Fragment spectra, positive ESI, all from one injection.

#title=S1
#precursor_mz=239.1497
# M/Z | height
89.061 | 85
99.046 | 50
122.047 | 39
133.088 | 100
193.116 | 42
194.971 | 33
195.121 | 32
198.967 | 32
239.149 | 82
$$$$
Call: Best ion formula, uncertain: C10H23O6+. Some main peaks are unassigned, so the spectrum may be mixed. Retention 2.0 min.

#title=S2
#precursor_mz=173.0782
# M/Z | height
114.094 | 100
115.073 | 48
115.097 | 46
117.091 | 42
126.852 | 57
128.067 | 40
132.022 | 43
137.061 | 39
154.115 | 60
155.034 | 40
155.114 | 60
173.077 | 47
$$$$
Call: Best ion formula, uncertain: C6H14NaO4+. This ion alone may not settle the call. Some main peaks are unassigned, so the spectrum may be mixed. Retention 1.6 min.

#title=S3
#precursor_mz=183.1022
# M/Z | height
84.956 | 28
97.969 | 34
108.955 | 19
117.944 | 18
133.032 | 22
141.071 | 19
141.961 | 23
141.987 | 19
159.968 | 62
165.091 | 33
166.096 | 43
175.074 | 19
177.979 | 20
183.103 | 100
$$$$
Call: The ion is C10H15O3+. A better scan would help confirm this. Some main peaks are unassigned, so the spectrum may be mixed. Retention 2.1 min.

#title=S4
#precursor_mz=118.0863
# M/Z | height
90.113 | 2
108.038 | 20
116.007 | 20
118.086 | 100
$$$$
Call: Best ion formula, uncertain: C5H12NO2+. A better scan would help confirm this. Retention 2.0 min.

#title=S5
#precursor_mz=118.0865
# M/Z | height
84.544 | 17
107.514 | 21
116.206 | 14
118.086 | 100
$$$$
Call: Best ion formula, uncertain: C5H12NO2+. A better scan would help confirm this. Retention 2.2 min.

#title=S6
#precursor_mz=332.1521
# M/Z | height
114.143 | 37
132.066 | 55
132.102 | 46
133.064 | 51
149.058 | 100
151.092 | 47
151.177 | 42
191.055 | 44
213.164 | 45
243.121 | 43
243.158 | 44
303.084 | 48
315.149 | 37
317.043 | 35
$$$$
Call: The ion is C18H22NO5+. A better scan would help confirm this. Some main peaks are unassigned, so the spectrum may be mixed. Retention 1.8 min.

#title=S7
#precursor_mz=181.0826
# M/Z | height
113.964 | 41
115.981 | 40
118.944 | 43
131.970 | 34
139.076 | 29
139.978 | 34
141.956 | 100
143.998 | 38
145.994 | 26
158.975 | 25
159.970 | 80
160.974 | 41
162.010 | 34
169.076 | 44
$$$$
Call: Likely inorganic or metal-containing ion. A better scan would help confirm this. Estimated probability 0.78. Retention 1.9 min.

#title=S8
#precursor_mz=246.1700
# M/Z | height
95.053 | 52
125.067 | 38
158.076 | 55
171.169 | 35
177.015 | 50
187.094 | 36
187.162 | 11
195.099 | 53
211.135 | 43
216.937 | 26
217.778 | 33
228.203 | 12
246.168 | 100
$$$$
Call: Best ion formula, uncertain: C12H24NO4+. A better scan would help confirm this. Some main peaks are unassigned, so the spectrum may be mixed. Retention 2.1 min.

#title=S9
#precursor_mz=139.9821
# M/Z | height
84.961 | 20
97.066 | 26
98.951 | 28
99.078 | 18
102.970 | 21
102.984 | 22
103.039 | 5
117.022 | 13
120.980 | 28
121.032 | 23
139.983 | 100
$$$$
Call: Likely inorganic or metal-containing ion. A better scan would help confirm this. Estimated probability 0.71. Retention 1.8 min.

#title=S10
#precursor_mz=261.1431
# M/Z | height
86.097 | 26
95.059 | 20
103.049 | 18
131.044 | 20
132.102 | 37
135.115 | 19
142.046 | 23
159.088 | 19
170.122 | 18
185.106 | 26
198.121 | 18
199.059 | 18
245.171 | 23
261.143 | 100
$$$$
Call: The ion is C11H21N2O5+. A better scan would help confirm this. Retention 1.7 min.

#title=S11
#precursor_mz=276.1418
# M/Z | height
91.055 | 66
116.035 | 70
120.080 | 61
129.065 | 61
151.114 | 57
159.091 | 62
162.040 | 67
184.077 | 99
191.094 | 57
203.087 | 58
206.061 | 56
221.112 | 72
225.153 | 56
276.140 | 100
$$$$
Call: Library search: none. Formula: undetermined. Small ions: 91.055 C7H7+. Retention 2.1 min.

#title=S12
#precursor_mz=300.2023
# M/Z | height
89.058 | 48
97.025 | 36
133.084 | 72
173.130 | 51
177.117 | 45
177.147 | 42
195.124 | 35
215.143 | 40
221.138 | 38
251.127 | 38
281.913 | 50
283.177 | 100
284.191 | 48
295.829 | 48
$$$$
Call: The ion is C12H30NO7+. A better scan would help confirm this. Some main peaks are unassigned, so the spectrum may be mixed. Retention 2.0 min.

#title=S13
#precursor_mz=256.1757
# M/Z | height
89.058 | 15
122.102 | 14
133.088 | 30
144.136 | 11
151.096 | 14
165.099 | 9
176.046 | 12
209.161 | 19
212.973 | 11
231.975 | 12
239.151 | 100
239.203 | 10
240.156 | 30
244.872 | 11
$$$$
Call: The ion is C10H26NO6+. A better scan would help confirm this. Retention 2.0 min.

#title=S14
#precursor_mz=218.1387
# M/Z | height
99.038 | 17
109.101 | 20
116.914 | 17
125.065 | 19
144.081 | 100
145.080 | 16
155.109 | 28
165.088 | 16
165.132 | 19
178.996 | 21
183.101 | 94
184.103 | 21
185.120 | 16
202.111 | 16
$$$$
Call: The ion is C10H20NO4+. Retention 2.1 min.

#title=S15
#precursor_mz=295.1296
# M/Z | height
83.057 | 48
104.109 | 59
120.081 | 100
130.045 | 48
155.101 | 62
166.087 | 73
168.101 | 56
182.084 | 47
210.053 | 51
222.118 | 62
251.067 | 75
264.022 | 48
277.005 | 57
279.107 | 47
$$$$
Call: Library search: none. Tentative formulas, best first: C14H19N2O5+ 0.09. Losses from the precursor: C5H7NO3 to 166.087. Small ions: 120.081 C8H10N+. Retention 2.1 min.

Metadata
Source: Homo sapiens
Acquired on: maXis
Sample: treatment: common beauty products applied; time: week 6.5; method: C18 positive ESI, maXis Q-TOF; material: skin swab, Foot; clinical group: healthy
Data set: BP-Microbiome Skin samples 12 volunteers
